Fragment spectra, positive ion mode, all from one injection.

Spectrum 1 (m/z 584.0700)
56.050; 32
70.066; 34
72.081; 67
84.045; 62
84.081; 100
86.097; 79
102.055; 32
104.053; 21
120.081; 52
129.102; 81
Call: By mass alone: 129.102 C6H13N2O+, 120.081 C8H10N+, 102.055 C4H8NO2+, 86.097 C5H12N+, 84.081 C5H10N+, 84.045 C4H6NO+, 72.081 C4H10N+, 70.066 C4H8N+, 56.050 C3H6N+. Possible markers: 120.081 (phenylalanine immonium), 86.097 (leucine or isoleucine immonium), 84.081 (lysine or pipecolate immonium). No formula scored well. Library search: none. Retention time: 3.9 min.

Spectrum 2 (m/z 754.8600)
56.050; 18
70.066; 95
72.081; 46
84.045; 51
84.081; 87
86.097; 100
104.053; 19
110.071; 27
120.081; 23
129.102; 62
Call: By mass alone: 129.102 C6H13N2O+, 120.081 C8H10N+, 110.071 C5H8N3+, 86.097 C5H12N+, 84.081 C5H10N+, 84.045 C4H6NO+, 72.081 C4H10N+, 70.066 C4H8N+, 56.050 C3H6N+. Possible markers: 120.081 (phenylalanine immonium), 110.071 (histidine immonium), 86.097 (leucine or isoleucine immonium). No formula scored well. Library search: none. Retention time: 3.9 min.

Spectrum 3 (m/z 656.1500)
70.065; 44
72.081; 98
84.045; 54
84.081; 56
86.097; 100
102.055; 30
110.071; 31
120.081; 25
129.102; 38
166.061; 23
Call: By mass alone: 129.102 C6H13N2O+, 120.081 C8H10N+, 110.071 C5H8N3+, 102.055 C4H8NO2+, 86.097 C5H12N+, 84.081 C5H10N+, 84.045 C4H6NO+, 72.081 C4H10N+, 70.065 C4H8N+. Possible markers: 120.081 (phenylalanine immonium), 110.071 (histidine immonium), 86.097 (leucine or isoleucine immonium). Tentative formulas, best first: C19H31N5NaO19+ 0.08. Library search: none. Retention time: 4.0 min.

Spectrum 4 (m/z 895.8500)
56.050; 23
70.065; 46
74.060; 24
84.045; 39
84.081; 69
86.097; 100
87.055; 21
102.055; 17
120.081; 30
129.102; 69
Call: By mass alone: 129.102 C6H13N2O+, 120.081 C8H10N+, 102.055 C4H8NO2+, 87.055 C3H7N2O+, 86.097 C5H12N+, 84.081 C5H10N+, 84.045 C4H6NO+, 74.060 C3H8NO+, 70.065 C4H8N+, 56.050 C3H6N+. Possible markers: 120.081 (phenylalanine immonium), 86.097 (leucine or isoleucine immonium), 84.081 (lysine or pipecolate immonium). No formula scored well. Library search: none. Retention time: 4.0 min.

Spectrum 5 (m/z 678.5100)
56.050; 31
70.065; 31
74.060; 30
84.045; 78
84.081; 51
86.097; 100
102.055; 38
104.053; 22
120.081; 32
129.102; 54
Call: By mass alone: 129.102 C6H13N2O+, 120.081 C8H10N+, 102.055 C4H8NO2+, 86.097 C5H12N+, 84.081 C5H10N+, 84.045 C4H6NO+, 74.060 C3H8NO+, 70.065 C4H8N+, 56.050 C3H6N+. Possible markers: 120.081 (phenylalanine immonium), 86.097 (leucine or isoleucine immonium), 84.081 (lysine or pipecolate immonium). No formula scored well. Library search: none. Retention time: 4.0 min.

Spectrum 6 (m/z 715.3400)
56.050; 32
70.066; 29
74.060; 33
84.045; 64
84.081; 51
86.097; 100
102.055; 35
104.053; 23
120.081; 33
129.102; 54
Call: By mass alone: 129.102 C6H13N2O+, 120.081 C8H10N+, 102.055 C4H8NO2+, 86.097 C5H12N+, 84.081 C5H10N+, 84.045 C4H6NO+, 74.060 C3H8NO+, 70.066 C4H8N+, 56.050 C3H6N+. Possible markers: 120.081 (phenylalanine immonium), 86.097 (leucine or isoleucine immonium), 84.081 (lysine or pipecolate immonium). No formula scored well. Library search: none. Retention time: 4.1 min.

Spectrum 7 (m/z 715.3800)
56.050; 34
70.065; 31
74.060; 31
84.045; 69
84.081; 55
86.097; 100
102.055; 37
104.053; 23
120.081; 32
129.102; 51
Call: By mass alone: 129.102 C6H13N2O+, 120.081 C8H10N+, 102.055 C4H8NO2+, 86.097 C5H12N+, 84.081 C5H10N+, 84.045 C4H6NO+, 74.060 C3H8NO+, 70.065 C4H8N+, 56.050 C3H6N+. Possible markers: 120.081 (phenylalanine immonium), 86.097 (leucine or isoleucine immonium), 84.081 (lysine or pipecolate immonium). No formula scored well. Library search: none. Retention time: 4.1 min.

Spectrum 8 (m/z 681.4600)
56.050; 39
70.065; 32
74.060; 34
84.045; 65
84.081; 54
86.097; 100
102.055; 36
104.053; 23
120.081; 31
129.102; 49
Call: By mass alone: 129.102 C6H13N2O+, 120.081 C8H10N+, 102.055 C4H8NO2+, 86.097 C5H12N+, 84.081 C5H10N+, 84.045 C4H6NO+, 74.060 C3H8NO+, 70.065 C4H8N+, 56.050 C3H6N+. Possible markers: 120.081 (phenylalanine immonium), 86.097 (leucine or isoleucine immonium), 84.081 (lysine or pipecolate immonium). No formula scored well. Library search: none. Retention time: 4.1 min.

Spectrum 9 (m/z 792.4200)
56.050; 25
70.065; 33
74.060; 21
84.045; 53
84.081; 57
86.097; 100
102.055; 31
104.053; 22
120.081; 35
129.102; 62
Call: By mass alone: 129.102 C6H13N2O+, 120.081 C8H10N+, 102.055 C4H8NO2+, 86.097 C5H12N+, 84.081 C5H10N+, 84.045 C4H6NO+, 74.060 C3H8NO+, 70.065 C4H8N+, 56.050 C3H6N+. Possible markers: 120.081 (phenylalanine immonium), 86.097 (leucine or isoleucine immonium), 84.081 (lysine or pipecolate immonium). No formula scored well. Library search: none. Retention time: 4.1 min.

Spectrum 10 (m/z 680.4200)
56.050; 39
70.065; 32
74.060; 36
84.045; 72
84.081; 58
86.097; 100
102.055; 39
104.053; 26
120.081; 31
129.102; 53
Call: Best ion formula, uncertain: C33H62NO13+. The call may need more than this one scan. Retention time: 4.1 min.

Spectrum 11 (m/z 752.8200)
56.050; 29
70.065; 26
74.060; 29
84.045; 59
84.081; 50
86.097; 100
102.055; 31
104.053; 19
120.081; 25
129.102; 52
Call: By mass alone: 129.102 C6H13N2O+, 120.081 C8H10N+, 102.055 C4H8NO2+, 86.097 C5H12N+, 84.081 C5H10N+, 84.045 C4H6NO+, 74.060 C3H8NO+, 70.065 C4H8N+, 56.050 C3H6N+. Possible markers: 120.081 (phenylalanine immonium), 86.097 (leucine or isoleucine immonium), 84.081 (lysine or pipecolate immonium). No formula scored well. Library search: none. Retention time: 4.1 min.

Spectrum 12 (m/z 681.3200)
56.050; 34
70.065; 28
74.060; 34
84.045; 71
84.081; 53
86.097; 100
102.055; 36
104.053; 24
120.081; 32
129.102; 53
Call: By mass alone: 129.102 C6H13N2O+, 120.081 C8H10N+, 102.055 C4H8NO2+, 86.097 C5H12N+, 84.081 C5H10N+, 84.045 C4H6NO+, 74.060 C3H8NO+, 70.065 C4H8N+, 56.050 C3H6N+. Possible markers: 120.081 (phenylalanine immonium), 86.097 (leucine or isoleucine immonium), 84.081 (lysine or pipecolate immonium). Tentative formulas, best first: C37H49N2O8S+ 0.14. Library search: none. Retention time: 4.2 min.

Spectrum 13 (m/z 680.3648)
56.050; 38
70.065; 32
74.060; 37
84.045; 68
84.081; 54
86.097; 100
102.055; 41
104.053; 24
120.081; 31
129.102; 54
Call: By mass alone: 129.102 C6H13N2O+, 120.081 C8H10N+, 102.055 C4H8NO2+, 86.097 C5H12N+, 84.081 C5H10N+, 84.045 C4H6NO+, 74.060 C3H8NO+, 70.065 C4H8N+, 56.050 C3H6N+. Possible markers: 120.081 (phenylalanine immonium), 86.097 (leucine or isoleucine immonium), 84.081 (lysine or pipecolate immonium). No formula scored well. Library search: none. Retention time: 4.2 min.

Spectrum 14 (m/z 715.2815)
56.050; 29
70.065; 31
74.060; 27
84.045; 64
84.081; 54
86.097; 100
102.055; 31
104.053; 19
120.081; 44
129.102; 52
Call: By mass alone: 129.102 C6H13N2O+, 120.081 C8H10N+, 102.055 C4H8NO2+, 86.097 C5H12N+, 84.081 C5H10N+, 84.045 C4H6NO+, 74.060 C3H8NO+, 70.065 C4H8N+, 56.050 C3H6N+. Possible markers: 120.081 (phenylalanine immonium), 86.097 (leucine or isoleucine immonium), 84.081 (lysine or pipecolate immonium). No formula scored well. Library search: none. Retention time: 4.2 min.

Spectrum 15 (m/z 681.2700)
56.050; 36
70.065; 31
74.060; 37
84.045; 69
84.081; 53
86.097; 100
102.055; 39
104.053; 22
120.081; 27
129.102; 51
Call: By mass alone: 129.102 C6H13N2O+, 120.081 C8H10N+, 102.055 C4H8NO2+, 86.097 C5H12N+, 84.081 C5H10N+, 84.045 C4H6NO+, 74.060 C3H8NO+, 70.065 C4H8N+, 56.050 C3H6N+. Possible markers: 120.081 (phenylalanine immonium), 86.097 (leucine or isoleucine immonium), 84.081 (lysine or pipecolate immonium). Tentative formulas, best first: C33H41N6O8S+ 0.09. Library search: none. Retention time: 4.2 min.

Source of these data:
Sample origin: Mus musculus
Mass spectrometer: Q Exactive
Study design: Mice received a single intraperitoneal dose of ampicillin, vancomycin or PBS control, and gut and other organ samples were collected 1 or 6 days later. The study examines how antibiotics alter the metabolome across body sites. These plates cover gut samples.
Extract: methanol-water (1:1)
Method: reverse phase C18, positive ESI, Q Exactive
Data set: ABX 3D Mouse Plates 1-16
Keywords: 3DMouse
Repository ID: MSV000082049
